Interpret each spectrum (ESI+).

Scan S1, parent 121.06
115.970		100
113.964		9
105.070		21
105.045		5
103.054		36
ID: No formula scored well. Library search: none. Eluted at 32 s.

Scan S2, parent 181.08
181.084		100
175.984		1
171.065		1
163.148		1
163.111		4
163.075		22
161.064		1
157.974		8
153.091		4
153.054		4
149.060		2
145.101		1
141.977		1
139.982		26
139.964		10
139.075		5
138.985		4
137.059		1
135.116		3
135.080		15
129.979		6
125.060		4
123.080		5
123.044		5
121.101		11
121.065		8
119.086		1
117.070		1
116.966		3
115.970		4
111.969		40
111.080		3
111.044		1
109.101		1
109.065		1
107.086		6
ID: Small ions: 107.086 C8H11+. No formula scored well. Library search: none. Eluted at 34 s.

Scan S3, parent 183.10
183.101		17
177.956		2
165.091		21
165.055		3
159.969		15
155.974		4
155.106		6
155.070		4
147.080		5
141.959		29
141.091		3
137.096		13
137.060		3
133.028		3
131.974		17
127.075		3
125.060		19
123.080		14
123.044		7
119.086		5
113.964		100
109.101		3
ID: Small ions: 137.096 C9H13O+, 125.060 C7H9O2+, 123.080 C8H11O+, 123.044 C7H7O2+, 119.086 C9H11+. No formula scored well. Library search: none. Eluted at 35 s.

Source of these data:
Mass spectrometer: qExactive
Run type: blank
Method: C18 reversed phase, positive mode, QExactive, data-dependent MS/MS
Data set: Fermentation Festival Samples GNPS
